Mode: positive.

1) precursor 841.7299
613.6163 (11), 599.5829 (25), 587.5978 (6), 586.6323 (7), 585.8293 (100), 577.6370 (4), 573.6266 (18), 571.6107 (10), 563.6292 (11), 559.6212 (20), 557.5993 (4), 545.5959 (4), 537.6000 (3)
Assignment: The ion is C52H98NaO6+. A better scan would help confirm this. Retention 1683 s.

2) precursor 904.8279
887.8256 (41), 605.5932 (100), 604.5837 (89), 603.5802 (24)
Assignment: Ion formula probably C57H108NO6+. What was isolated is the M+2 isotope of that ion. Retention 1695 s.

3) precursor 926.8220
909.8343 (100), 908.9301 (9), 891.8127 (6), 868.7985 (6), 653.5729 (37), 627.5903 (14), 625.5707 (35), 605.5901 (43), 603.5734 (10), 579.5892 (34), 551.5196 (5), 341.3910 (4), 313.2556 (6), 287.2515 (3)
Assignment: The ion is C59H108NO6+. Retention 1689 s.

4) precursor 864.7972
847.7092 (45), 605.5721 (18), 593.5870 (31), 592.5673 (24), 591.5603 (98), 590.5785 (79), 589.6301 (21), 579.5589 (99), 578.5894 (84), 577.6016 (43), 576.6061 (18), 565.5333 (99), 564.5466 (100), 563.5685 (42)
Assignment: Ion formula probably C54H104NO6+. What was isolated is the M+2 isotope of that ion. Retention 1687 s.

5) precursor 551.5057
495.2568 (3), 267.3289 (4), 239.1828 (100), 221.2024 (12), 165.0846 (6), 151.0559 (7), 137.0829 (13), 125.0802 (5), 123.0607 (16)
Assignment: The ion is C35H67O4+. A better scan would help confirm this. Much of the strong signal is not assigned to this ion. Retention 1697 s.

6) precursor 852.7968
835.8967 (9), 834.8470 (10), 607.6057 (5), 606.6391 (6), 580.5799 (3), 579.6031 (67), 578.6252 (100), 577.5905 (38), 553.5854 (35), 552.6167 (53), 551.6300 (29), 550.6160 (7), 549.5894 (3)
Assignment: Ion formula probably C53H104NO6+. What was isolated is the M+2 isotope of that ion. Retention 1694 s.

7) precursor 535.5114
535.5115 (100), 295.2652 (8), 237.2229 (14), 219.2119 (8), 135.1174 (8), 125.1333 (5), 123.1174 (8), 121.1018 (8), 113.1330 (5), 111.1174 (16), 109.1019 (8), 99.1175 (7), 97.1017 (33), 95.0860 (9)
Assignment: Ion formula probably C35H67O3+. Estimated probability 0.58. Retention 1716 s.
Annotated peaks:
535.5115 C35H67O3+ (precursor)
295.2652 C19H35O2+
237.2229 C16H29O+
219.2119 C16H27+
135.1174 C10H15+
125.1333 C9H17+
123.1174 C9H15+
121.1018 C9H13+
113.1330 C8H17+
111.1174 C8H15+
109.1019 C8H13+
99.1175 C7H15+
97.1017 C7H13+
95.0860 C7H11+

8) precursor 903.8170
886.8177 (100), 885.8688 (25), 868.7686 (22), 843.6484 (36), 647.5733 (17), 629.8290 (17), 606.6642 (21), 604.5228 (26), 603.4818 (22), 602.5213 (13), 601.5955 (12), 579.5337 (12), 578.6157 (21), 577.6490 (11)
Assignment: Ion formula probably C56H107N2O6+. Another ion of the same compound would help confirm this. Retention 1683 s.

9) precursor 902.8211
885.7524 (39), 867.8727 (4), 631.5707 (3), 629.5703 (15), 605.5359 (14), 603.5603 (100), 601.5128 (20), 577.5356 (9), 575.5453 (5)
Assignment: Ion C57H108NO6+, likely [M+NH4]+ of C57H104O6; structure open. A better scan would help confirm this. Estimated probability 0.90. Retention 1700 s.
Annotated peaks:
603.5603 C36H75O6+

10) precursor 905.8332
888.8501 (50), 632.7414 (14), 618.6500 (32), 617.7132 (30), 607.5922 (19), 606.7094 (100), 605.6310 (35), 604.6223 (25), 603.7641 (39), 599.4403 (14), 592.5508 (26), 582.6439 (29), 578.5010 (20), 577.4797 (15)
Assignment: Ion formula probably C56H109N2O6+. Another ion of the same compound would help confirm this. Retention 1712 s.

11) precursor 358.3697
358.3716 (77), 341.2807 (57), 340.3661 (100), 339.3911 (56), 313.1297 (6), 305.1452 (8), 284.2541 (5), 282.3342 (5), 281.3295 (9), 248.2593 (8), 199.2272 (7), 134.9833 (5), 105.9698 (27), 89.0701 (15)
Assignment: The ion is C22H48NO2+. A better scan would help confirm this. Retention 1707 s.

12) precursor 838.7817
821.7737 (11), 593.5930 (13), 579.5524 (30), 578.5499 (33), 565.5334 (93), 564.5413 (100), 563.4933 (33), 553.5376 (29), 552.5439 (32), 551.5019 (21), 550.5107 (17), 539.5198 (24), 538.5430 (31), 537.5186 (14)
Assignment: The ion is C52H102NO6+. What was isolated is the M+2 isotope of that ion. Retention 1684 s.

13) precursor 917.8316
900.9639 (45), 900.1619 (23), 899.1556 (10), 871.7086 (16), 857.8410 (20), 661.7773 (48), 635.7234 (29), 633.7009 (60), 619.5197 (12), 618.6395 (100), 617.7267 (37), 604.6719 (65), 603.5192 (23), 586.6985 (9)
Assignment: Ion formula probably C57H109N2O6+. Another ion of the same compound would help confirm this. Retention 1702 s.

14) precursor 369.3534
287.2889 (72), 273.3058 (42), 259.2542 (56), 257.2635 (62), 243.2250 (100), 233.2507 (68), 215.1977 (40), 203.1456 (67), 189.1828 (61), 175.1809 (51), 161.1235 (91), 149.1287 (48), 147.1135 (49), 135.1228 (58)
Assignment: The ion is C27H45+. A better scan would help confirm this. Much of the strong signal is not assigned to this ion. Retention 1715 s.

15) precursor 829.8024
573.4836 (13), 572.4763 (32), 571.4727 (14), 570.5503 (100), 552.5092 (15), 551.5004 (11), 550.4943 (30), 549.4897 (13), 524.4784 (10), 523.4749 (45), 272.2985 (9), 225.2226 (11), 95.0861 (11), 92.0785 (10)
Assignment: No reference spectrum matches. No confident formula. By mass alone: 95.0861 C7H11+. Retention 1674 s.

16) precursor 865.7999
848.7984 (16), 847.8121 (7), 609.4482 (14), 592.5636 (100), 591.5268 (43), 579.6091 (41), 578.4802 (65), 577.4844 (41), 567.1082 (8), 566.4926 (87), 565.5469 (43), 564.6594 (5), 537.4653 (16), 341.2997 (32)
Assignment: Ion formula probably C53H105N2O6+. A better scan would help confirm this. Retention 1699 s.

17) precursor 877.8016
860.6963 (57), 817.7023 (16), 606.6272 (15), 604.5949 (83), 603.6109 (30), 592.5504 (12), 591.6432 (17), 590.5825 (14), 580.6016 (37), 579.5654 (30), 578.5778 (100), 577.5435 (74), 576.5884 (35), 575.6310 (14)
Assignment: Ion formula probably C54H105N2O6+. A better scan would help confirm this. Retention 1685 s.

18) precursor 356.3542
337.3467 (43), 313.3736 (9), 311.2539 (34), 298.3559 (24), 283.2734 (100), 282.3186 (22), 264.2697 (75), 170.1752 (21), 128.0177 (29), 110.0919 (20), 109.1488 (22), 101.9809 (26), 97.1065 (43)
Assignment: The ion is C22H46NO2+. Much of the strong signal is not assigned to this ion. Retention 1693 s.

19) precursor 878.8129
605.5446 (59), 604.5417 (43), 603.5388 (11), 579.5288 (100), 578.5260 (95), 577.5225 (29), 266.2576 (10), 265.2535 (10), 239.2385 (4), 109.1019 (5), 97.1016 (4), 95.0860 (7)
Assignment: Ion formula probably C55H106NO6+. What was isolated is the M+2 isotope of that ion. Retention 1692 s.

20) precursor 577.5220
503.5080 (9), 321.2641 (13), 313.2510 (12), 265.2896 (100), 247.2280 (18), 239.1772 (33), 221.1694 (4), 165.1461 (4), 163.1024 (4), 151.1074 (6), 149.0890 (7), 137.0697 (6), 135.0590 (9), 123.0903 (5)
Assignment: Ion formula probably C37H69O4+. Estimated probability 0.60. Retention 1695 s.
Annotated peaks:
265.2896 C19H37+
247.2280 C14H31O3+

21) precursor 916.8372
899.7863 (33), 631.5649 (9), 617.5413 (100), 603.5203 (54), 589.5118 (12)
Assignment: Ion formula probably C58H110NO6+. Estimated probability 0.86. Retention 1707 s.
Annotated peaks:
617.5413 C39H71NO4+•
589.5118 C37H67NO4+•

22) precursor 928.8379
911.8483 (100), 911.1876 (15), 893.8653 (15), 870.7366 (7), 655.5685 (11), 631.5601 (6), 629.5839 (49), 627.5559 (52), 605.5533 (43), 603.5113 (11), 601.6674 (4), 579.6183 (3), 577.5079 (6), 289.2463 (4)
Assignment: The ion is C59H110NO6+. Retention 1706 s.

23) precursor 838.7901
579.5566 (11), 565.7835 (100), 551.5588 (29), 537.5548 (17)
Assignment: Ion formula probably C52H104NO6+. A better scan would help confirm this. Retention 1713 s.

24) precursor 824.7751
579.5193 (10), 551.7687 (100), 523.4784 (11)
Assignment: Ion formula probably C51H102NO6+. Retention 1705 s.

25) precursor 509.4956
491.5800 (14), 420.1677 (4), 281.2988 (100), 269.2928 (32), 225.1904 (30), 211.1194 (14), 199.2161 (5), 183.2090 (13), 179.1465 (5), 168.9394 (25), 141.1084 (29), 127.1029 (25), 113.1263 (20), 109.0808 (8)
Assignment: Ion formula probably C33H65O3+. A better scan would help confirm this. Much of the strong signal is not assigned to this ion. Retention 1718 s.

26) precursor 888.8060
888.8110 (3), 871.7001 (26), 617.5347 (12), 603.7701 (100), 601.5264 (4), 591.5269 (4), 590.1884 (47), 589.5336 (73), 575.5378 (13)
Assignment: Ion formula probably C56H106NO6+. Much of the strong signal is not assigned to this ion. Retention 1680 s.

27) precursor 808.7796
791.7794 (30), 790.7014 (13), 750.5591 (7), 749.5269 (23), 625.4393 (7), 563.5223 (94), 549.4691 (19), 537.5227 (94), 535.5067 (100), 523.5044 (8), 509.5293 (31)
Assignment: The ion is C51H102NO5+. Retention 1714 s.

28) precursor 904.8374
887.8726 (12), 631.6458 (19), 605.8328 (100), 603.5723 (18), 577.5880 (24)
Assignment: Ion formula probably C57H110NO6+. Retention 1718 s.

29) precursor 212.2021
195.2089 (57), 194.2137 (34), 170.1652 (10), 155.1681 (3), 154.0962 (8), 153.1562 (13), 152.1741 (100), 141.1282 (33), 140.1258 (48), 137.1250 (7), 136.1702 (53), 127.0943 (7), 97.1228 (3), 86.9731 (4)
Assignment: Ion formula probably C13H26NO+. A better scan would help confirm this. Much of the strong signal is not assigned to this ion. Retention 1689 s.

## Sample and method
Organism or sample type: Homo sapiens
Acquired on: LTQ Orbitrap Velos
Sample: strain: HEK293T; time: 48 h; treatment: viral protein S plasmid; material: cells
Dataset: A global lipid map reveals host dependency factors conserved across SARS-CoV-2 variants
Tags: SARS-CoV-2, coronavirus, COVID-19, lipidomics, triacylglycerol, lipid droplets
